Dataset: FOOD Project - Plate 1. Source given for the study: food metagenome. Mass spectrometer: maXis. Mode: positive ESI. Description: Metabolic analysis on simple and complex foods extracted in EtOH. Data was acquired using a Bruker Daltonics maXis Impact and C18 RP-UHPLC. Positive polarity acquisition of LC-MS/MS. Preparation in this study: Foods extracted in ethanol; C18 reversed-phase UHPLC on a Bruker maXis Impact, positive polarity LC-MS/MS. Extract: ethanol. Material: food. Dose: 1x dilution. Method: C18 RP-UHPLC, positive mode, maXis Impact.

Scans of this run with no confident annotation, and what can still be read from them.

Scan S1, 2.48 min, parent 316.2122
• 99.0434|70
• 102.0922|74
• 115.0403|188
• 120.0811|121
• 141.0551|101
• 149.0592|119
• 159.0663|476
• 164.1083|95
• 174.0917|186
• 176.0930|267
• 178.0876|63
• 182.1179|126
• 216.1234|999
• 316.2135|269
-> Tentatively COC(=O)CCC(=O)OCCN1C(C)(C)CC(O)CC1(C)C (C16H29NO5, [M+H]+). This scan alone may not settle the call.
Peak formulas, by exact mass: 99.0434 C5H7O2+ | 102.0922 C5H12NO+ | 120.0811 C8H10N+ | 141.0551 C7H9O3+ | 149.0592 C9H9O2+ | 159.0663 C7H11O4+ | 182.1179 C10H16NO2+ | 216.1234 C10H18NO4+ | 316.2135 precursor
Chance of each structure for C16H29NO5 [M+H]+: COC(=O)CCC(=O)OCCN1C(C)(C)CC(O)CC1(C)C: 0.56 | C=C(CC(=O)OC)OOCCN1C(C)(C)CC(O)CC1(C)C: 0.11 | not listed: 0.33

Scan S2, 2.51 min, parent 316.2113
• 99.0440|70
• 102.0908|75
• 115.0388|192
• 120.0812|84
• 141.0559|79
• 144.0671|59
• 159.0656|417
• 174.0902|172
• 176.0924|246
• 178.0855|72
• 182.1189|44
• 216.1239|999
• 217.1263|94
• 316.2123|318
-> Tentatively COC(=O)CCC(=O)OCCN1C(C)(C)CC(O)CC1(C)C (C16H29NO5, [M+H]+).
Peak formulas, by exact mass: 99.0440 C5H7O2+ | 102.0908 C5H12NO+ | 115.0388 C5H7O3+ | 120.0812 C8H10N+ | 159.0656 C7H11O4+ | 176.0924 C7H14NO4+ | 216.1239 C10H18NO4+ | 316.2123 precursor
Chance of each structure for C16H29NO5 [M+H]+: COC(=O)CCC(=O)OCCN1C(C)(C)CC(O)CC1(C)C: 0.62 | C=C(CC(=O)OC)OOCCN1C(C)(C)CC(O)CC1(C)C: 0.06 | COC(=O)CCC(=O)OCCN1C(C)(C)CCC(O)C1(C)C: 0.03 | not listed: 0.29

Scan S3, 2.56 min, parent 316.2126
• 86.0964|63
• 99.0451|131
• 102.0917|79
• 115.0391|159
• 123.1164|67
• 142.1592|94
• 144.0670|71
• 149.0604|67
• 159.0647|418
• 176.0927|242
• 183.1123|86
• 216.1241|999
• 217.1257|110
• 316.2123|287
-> Tentatively COC(=O)CCC(=O)OCCN1C(C)(C)CC(O)CC1(C)C (C16H29NO5, [M+H]+).
Peak formulas, by exact mass: 86.0964 C5H12N+ | 99.0451 C5H7O2+ | 102.0917 C5H12NO+ | 115.0391 C5H7O3+ | 123.1164 C9H15+ | 142.1592 C9H20N+ | 149.0604 C9H9O2+ | 159.0647 C7H11O4+ | 176.0927 C7H14NO4+ | 216.1241 C10H18NO4+ | 316.2123 precursor
Chance of each structure for C16H29NO5 [M+H]+: COC(=O)CCC(=O)OCCN1C(C)(C)CC(O)CC1(C)C: 0.61 | C=C(CC(=O)OC)OOCCN1C(C)(C)CC(O)CC1(C)C: 0.06 | COC(=O)CCC(=O)OCCN1C(C)(C)CCC(O)C1(C)C: 0.03 | not listed: 0.30

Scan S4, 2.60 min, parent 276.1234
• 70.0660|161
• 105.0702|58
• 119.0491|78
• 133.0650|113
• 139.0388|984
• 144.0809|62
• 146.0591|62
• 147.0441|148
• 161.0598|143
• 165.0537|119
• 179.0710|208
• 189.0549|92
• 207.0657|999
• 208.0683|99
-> Tentative composition C15H18NO4+.
Peak formulas, by exact mass: 70.0660 C4H8N+ | 105.0702 C8H9+ | 119.0491 C8H7O+ | 133.0650 C9H9O+ | 139.0388 C7H7O3+ | 144.0809 C10H10N+ | 147.0441 C9H7O2+ | 161.0598 C10H9O2+ | 179.0710 C10H11O3+ (loss of C5H7NO) | 189.0549 C11H9O3+ (loss of C4H9NO) | 207.0657 C11H11O4+ (loss of C4H7N)

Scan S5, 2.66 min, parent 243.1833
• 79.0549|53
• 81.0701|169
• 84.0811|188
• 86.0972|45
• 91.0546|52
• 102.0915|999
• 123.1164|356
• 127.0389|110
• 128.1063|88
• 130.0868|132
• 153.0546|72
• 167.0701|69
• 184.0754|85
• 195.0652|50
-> By mass alone: 130.0868 C6H12NO2+, 123.1164 C9H15+, 102.0915 C5H12NO+, 91.0546 C7H7+, 84.0811 C5H10N+, 81.0701 C6H9+, 79.0549 C6H7+.

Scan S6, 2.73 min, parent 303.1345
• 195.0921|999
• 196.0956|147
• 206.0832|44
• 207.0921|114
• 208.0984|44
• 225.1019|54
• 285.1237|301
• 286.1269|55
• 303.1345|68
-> Tentatively Aspergillspin B, OCC(O)C(O)CC(O)c1nccc2c1[nH]c1ccccc12 (C16H18N2O4, [M+H]+). Likely class: Harmala alkaloids.
Peak formulas, by exact mass: 195.0921 C13H11N2+ | 207.0921 C14H11N2+ (loss of C2H8O4) | 225.1019 C14H13N2O+ (loss of C2H6O3) | 285.1237 C16H17N2O3+ (loss of H2O) | 303.1345 precursor
Chance of each structure for C16H18N2O4 [M+H]+: Aspergillspin B, OCC(O)C(O)CC(O)c1nccc2c1[nH]c1ccccc12: 0.63 | not listed: 0.37

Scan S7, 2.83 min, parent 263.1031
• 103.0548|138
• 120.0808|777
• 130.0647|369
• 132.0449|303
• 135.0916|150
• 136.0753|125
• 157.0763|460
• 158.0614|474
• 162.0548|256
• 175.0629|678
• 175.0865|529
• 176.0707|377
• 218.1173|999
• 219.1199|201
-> Ion C13H15N2O4+, likely [M+H]+ of C13H14N2O4; structure open.
Peak formulas, by exact mass: 103.0548 C8H7+ | 120.0808 C8H10N+ | 130.0647 C9H8N+ | 132.0449 C8H6NO+ | 135.0916 C8H11N2+ | 136.0753 C8H10NO+ | 157.0763 C10H9N2+ | 162.0548 C9H8NO2+ | 175.0629 C10H9NO2+• | 175.0865 C10H11N2O+ (loss of C3H4O3) | 176.0707 C10H10NO2+ (loss of C3H5NO2)

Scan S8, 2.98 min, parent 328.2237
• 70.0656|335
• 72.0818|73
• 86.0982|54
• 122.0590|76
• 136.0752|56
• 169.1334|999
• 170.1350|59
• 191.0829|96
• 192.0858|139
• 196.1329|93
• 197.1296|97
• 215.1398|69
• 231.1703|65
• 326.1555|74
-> Ion C16H30N3O4+, likely [M+H]+ of C16H29N3O4; structure open. Likely class: Carboxylic acids and derivatives.
Peak formulas, by exact mass: 70.0656 C4H8N+ | 72.0818 C4H10N+ | 136.0752 C8H10NO+ | 169.1334 C9H17N2O+ | 196.1329 C11H18NO2+ | 197.1296 C10H17N2O2+ | 215.1398 C10H19N2O3+ | 231.1703 C11H23N2O3+ (loss of C5H7NO)
Chance of each structure for C16H29N3O4 [M+H]+: Pro-Val-Ile, CCC(C)C(NC(=O)C(NC(=O)C1CCCN1)C(C)C)C(=O)O: 0.20 | Diprotin B, CC(C)CC(NC(=O)C1CCCN1C(=O)C(N)C(C)C)C(=O)O: 0.09 | CCC(C)C(NC(=O)C1CCCN1C(=O)C(N)C(C)C)C(=O)O: 0.08 | not listed: 0.63

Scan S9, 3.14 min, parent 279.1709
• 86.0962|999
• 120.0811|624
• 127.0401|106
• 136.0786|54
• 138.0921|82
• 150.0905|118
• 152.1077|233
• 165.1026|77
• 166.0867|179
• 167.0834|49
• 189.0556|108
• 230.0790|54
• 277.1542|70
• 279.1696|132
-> Tentatively H-Ile-Phe, CCC(C)C(N)C(=O)NC(Cc1ccccc1)C(=O)O or a related isomer (C15H22N2O3, [M+H]+). Likely class: Carboxylic acids and derivatives.
Peak formulas, by exact mass: 86.0962 C5H12N+ | 120.0811 C8H10N+ | 138.0921 C8H12NO+ | 152.1077 C9H14NO+ | 165.1026 C9H13N2O+ | 166.0867 C9H12NO2+ | 279.1696 precursor
Chance of each structure for C15H22N2O3 [M+H]+: H-Leu-Phe-OH, CC(C)CC(N)C(=O)NC(Cc1ccccc1)C(=O)O: 0.24 | H-Ile-Phe, CCC(C)C(N)C(=O)NC(Cc1ccccc1)C(=O)O: 0.18 | not listed: 0.58

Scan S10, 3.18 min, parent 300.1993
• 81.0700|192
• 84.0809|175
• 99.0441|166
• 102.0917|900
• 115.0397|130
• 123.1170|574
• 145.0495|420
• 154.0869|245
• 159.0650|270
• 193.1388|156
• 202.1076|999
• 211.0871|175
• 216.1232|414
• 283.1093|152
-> Probably not a sample metabolite as such: magnesium adduct ion, MgC12H31NO4Na+.

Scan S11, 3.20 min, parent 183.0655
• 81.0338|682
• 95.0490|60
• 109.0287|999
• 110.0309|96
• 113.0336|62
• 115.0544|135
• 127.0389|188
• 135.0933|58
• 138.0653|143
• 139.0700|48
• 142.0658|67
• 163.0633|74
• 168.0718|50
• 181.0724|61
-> Candidate ion formulas, none certain: C9H11O4+ (47% of fragment height). The first would be C9H10O4 as [M+H]+. Assuming C9H11O4+: assigned ions: 127.0389 C6H7O3+, 109.0287 C6H5O2+, 95.0490 C6H7O+, 81.0338 C5H5O+.

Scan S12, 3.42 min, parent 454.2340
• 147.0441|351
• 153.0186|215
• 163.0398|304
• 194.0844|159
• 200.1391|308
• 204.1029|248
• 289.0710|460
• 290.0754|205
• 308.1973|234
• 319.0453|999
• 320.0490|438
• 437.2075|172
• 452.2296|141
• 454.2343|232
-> Ion C25H32N3O5+, likely [M+H]+ of C25H31N3O5; structure open.
Peak formulas, by exact mass: 147.0441 C9H7O2+ | 153.0186 C7H5O4+ | 163.0398 C9H7O3+ | 194.0844 C13H10N2+• | 200.1391 C9H18N3O2+ | 204.1029 C12H14NO2+ | 289.0710 C13H11N3O5+• | 308.1973 C16H26N3O3+ | 437.2075 C25H29N2O5+ (loss of NH3) | 454.2343 precursor

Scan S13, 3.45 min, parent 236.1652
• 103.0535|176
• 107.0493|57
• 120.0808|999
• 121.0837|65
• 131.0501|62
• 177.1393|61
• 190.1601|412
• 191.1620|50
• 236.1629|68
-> Tentatively 2-(pentylamino)-3-phenylpropanoic acid, CCCCCNC(Cc1ccccc1)C(=O)O or a related isomer (C14H21NO2, [M+H]+). Likely class: Carboxylic acids and derivatives.
Peak formulas, by exact mass: 103.0535 C8H7+ | 107.0493 C7H7O+ | 120.0808 C8H10N+ | 190.1601 C13H20N+ (loss of CH2O2) | 236.1629 precursor
Chance of each structure for C14H21NO2 [M+H]+: 2-(pentylamino)-3-phenylpropanoic acid, CCCCCNC(Cc1ccccc1)C(=O)O: 0.39 | 2-(3-methylbutylamino)-3-phenylpropanoic acid, CC(C)CCNC(Cc1ccccc1)C(=O)O: 0.16 | not listed: 0.45

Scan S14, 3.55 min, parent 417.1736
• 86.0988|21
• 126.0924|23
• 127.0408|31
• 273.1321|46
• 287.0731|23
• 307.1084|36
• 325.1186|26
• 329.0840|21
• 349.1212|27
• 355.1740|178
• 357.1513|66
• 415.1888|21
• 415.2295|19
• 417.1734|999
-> Ion C17H30NaO10+, likely [M+Na]+ of C17H30O10; structure open.
Peak formulas, by exact mass: 287.0731 C10H16NaO8+ | 329.0840 C12H18NaO9+ (loss of C5H12O) | 355.1740 C16H28NaO7+ (loss of CH2O3) | 357.1513 C15H26NaO8+ (loss of C2H4O2) | 417.1734 precursor
Chance of each structure for C17H30O10 [M+Na]+: CCCC(C)OC1OC(COC(=O)CC(C)(O)CC(=O)O)C(O)C(O)C1O: 0.40 | not listed: 0.60

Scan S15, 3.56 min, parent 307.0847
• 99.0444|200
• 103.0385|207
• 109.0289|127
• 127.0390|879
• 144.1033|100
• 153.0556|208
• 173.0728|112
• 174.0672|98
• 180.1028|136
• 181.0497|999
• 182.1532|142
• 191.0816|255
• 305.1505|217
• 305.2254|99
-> Candidate ion formulas, none certain: C15H16ClN2O3+ (76% of fragment height). By mass alone: 153.0556 C8H9O3+, 109.0289 C6H5O2+, 103.0385 C4H7O3+, 99.0444 C5H7O2+.

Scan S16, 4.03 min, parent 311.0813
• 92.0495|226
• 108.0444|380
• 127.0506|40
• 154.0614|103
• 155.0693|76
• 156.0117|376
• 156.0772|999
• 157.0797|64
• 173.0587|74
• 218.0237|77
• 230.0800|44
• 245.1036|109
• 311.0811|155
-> [M+H]+ of C12H14N4O4S, probably Sulfadimethoxine, COc1cc(NS(=O)(=O)c2ccc(N)cc2)nc(OC)n1. Likely class: Benzene and substituted derivatives.
Peak formulas, by exact mass: 92.0495 C6H6N+ (piece *c1ccc(N)cc1) | 108.0444 C6H6NO+ | 127.0506 C5H7N2O2+ | 154.0614 C6H8N3O2+ (piece *Nc1cc(OC)nc(OC)n1) | 156.0117 C6H6NO2S+ (piece *S(=O)(=O)c1ccc(N)cc1) | 156.0772 C6H10N3O2+ (piece *Nc1cc(OC)nc(OC)n1) | 218.0237 C6H8N3O4S+ (piece *S(=O)(=O)Nc1cc(OC)nc(OC)n1) | 245.1036 C12H13N4O2+ (loss of H2O2S) | 311.0811 precursor
Chance of each structure for C12H14N4O4S [M+H]+: Sulfadimethoxine, COc1cc(NS(=O)(=O)c2ccc(N)cc2)nc(OC)n1: 0.79 | sulphamoprine, COc1cc(OC)nc(NS(=O)(=O)c2ccc(N)cc2)n1: 0.09 | Sulfadoxine, COc1ncnc(NS(=O)(=O)c2ccc(N)cc2)c1OC: 0.05 | not listed: 0.07

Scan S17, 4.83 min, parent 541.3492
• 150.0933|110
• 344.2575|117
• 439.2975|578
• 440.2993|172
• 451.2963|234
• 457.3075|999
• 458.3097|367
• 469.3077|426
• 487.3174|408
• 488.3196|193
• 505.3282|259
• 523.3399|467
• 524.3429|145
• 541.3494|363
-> Ion C28H49N2O8+, likely [M+H]+ of C28H48N2O8; structure open.
Peak formulas, by exact mass: 344.2575 C22H34NO2+ | 439.2975 C27H39N2O3+ | 451.2963 C28H39N2O3+ (loss of H10O5) | 457.3075 C27H41N2O4+ (loss of CH8O4) | 469.3077 C28H41N2O4+ (loss of H8O4) | 487.3174 C28H43N2O5+ (loss of 3 H2O) | 505.3282 C28H45N2O6+ (loss of 2 H2O) | 523.3399 C28H47N2O7+ (loss of H2O) | 541.3494 precursor

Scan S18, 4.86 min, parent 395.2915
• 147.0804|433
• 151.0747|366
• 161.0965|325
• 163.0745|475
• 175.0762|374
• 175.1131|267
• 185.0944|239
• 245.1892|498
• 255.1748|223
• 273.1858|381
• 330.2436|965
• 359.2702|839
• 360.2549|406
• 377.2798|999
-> Ion C22H39N2O4+, likely [M+H]+ of C22H38N2O4; structure open. This scan alone may not settle the call.
Peak formulas, by exact mass: 147.0804 C10H11O+ | 151.0747 C9H11O2+ | 161.0965 C11H13O+ | 175.0762 C11H11O2+ | 245.1892 C17H25O+ | 330.2436 C21H32NO2+ (loss of CH7NO2) | 359.2702 C22H35N2O2+ (loss of 2 H2O) | 360.2549 C22H34NO3+ (loss of H2O + NH3) | 377.2798 C22H37N2O3+ (loss of H2O)

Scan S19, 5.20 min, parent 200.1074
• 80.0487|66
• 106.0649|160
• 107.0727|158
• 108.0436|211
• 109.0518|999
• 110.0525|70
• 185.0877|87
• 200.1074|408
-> Tentatively 3-(4-methylanilino)phenol, Cc1ccc(Nc2cccc(O)c2)cc1 or a related isomer (C13H13NO, [M+H]+). Likely class: Benzene and substituted derivatives.
Peak formulas, by exact mass: 80.0487 C5H6N+ | 106.0649 C7H8N+ (loss of C6H6O) | 107.0727 C7H9N+• | 108.0436 C6H6NO+ (loss of C7H8) | 109.0518 C6H7NO+• | 200.1074 precursor

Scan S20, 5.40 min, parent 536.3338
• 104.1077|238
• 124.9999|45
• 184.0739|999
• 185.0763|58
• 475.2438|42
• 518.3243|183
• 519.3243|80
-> Ion C26H51NO8P+, likely [M+H]+ of C26H50NO8P; structure open. Likely class: Glycerophospholipids.
Peak formulas, by exact mass: 104.1077 C5H14NO+ | 124.9999 C2H6O4P+ | 184.0739 C5H15NO4P+ | 518.3243 C26H49NO7P+ (loss of H2O)

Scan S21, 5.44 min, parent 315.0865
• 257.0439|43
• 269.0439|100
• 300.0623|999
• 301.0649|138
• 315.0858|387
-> Likely Jaranol, COc1cc(O)c2c(=O)c(OC)c(-c3ccc(O)cc3)oc2c1 or a close isomer (C17H14O6, [M+H]+). Likely class: Flavonoids.
Peak formulas, by exact mass: 257.0439 C14H9O5+ (loss of C3H6O) | 269.0439 C15H9O5+ (loss of C2H6O) | 300.0623 C16H12O6+• | 315.0858 precursor
Chance of each structure for C17H14O6 [M+H]+: Jaranol, COc1cc(O)c2c(=O)c(OC)c(-c3ccc(O)cc3)oc2c1: 0.18 | 7,4'-Dihydroxy-3,6-dimethoxyflavone, COc1cc2c(=O)c(OC)c(-c3ccc(O)cc3)oc2cc1O: 0.04 | Ermanin, COc1ccc(-c2oc3cc(O)cc(O)c3c(=O)c2OC)cc1: 0.04 | COc1cc2oc(-c3ccc(O)cc3)c(OC)c(=O)c2cc1O (in silico): 0.04 | not listed: 0.70

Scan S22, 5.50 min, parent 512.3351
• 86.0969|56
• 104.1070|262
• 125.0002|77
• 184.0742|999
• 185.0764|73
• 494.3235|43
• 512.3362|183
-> Tentatively the lipid LPC 16:0;O (C24H50NO8P, [M+H]+).
Peak formulas, by exact mass: 86.0969 C5H12N+ | 104.1070 C5H14NO+ | 125.0002 C2H6O4P+ | 184.0742 C5H15NO4P+ | 494.3235 C24H49NO7P+ (loss of H2O) | 512.3362 precursor

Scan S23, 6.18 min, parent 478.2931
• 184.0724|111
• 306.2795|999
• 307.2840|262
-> Tentatively GP-NAE 18:2, CCCCCC=CCC=CCCCCCCCC(=O)NCCOP(=O)(O)OCC(O)CO or a related isomer (C23H44NO7P, [M+H]+). Likely class: Glycerophospholipids.
Peak formulas, by exact mass: 184.0724 C9H12O4+• | 306.2795 C20H36NO+
Chance of each structure for C23H44NO7P [M+H]+: GP-NAE 18:2, CCCCCC=CCC=CCCCCCCCC(=O)NCCOP(=O)(O)OCC(O)CO: 0.58 | not listed: 0.42

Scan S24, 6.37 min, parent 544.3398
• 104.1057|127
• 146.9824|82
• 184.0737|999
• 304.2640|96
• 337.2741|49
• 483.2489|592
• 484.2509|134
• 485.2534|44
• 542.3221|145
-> Likely the lipid LPC 20:4 (C28H50NO7P, [M+H]+).
Peak formulas, by exact mass: 184.0737 C5H15NO4P+ | 304.2640 C20H34NO+ | 337.2741 C21H37O3+

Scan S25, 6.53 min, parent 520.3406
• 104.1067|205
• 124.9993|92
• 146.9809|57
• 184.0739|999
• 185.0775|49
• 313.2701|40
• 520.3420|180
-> Ion C26H51NO7P+, likely [M+H]+ of C26H50NO7P; structure open. Likely class: Glycerophospholipids.
Peak formulas, by exact mass: 104.1067 C5H14NO+ | 124.9993 C2H6O4P+ | 184.0739 C5H15NO4P+ | 520.3420 precursor

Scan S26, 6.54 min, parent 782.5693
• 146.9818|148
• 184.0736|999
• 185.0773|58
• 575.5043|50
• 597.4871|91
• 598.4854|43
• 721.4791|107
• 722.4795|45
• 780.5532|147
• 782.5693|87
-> Tentative composition C44H81NO8P+. Likely class: Glycerophospholipids.
Peak formulas, by exact mass: 184.0736 C5H15NO4P+ | 575.5043 C37H67O4+ | 598.4854 C38H64NO4+ | 782.5693 precursor

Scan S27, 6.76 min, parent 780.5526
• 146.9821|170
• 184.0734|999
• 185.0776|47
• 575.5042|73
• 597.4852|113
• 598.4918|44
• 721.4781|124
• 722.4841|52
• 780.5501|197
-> Tentative composition C42H80NNaO8P+. Likely class: Glycerophospholipids.
Peak formulas, by exact mass: 146.9821 C2H5NaO4P+ | 598.4918 C33H70NNaO4P+ | 721.4781 C39H71NaO8P+ (loss of C3H9N)

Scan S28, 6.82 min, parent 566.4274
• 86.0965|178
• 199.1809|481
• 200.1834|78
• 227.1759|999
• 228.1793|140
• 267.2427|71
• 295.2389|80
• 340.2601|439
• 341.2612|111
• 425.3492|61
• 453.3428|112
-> Tentatively Viscumamide, CCC(C)C1NC(=O)C(CC(C)C)NC(=O)C(C(C)CC)NC(=O)C(CC(C)C)NC(=O)C(CC(C)C)NC1=O or a related isomer (C30H55N5O5, [M+H]+). Likely class: Carboxylic acids and derivatives.
Peak formulas, by exact mass: 86.0965 C5H12N+ | 199.1809 C11H23N2O+ | 227.1759 C12H23N2O2+ | 267.2427 C16H31N2O+ | 295.2389 C17H31N2O2+ | 340.2601 C18H34N3O3+ | 425.3492 C23H45N4O3+ | 453.3428 C24H45N4O4+
Chance of each structure for C30H55N5O5 [M+H]+: CC(C)CC1NC(=O)C(CC(C)C)NC(=O)C(CC(C)C)NC(=O)C(CC(C)C)NC(=O)C(CC(C)C)NC1=O: 0.19 | Viscumamide, CCC(C)C1NC(=O)C(CC(C)C)NC(=O)C(C(C)CC)NC(=O)C(CC(C)C)NC(=O)C(CC(C)C)NC1=O: 0.13 | Clavatustide C, CCC(C)C1NC(=O)C(CC(C)C)NC(=O)C(CC(C)C)NC(=O)C(CC(C)C)NC(=O)C(C(C)CC)NC1=O: 0.07 | Cyclo-(L-Ile-Leu-Leu-Leu-Leu), CCC(C)C1NC(=O)C(CC(C)C)NC(=O)C(CC(C)C)NC(=O)C(CC(C)C)NC(=O)C(CC(C)C)NC1=O: 0.07 | not listed: 0.54

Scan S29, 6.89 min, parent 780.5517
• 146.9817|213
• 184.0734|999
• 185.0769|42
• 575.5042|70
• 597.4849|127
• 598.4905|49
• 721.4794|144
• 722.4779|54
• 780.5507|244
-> Tentative composition C42H80NNaO8P+. Likely class: Glycerophospholipids.
Peak formulas, by exact mass: 146.9817 C2H5NaO4P+ | 721.4794 C39H71NaO8P+ (loss of C3H9N) | 722.4779 C38H70NNaO8P+ (loss of C4H10) | 780.5507 precursor
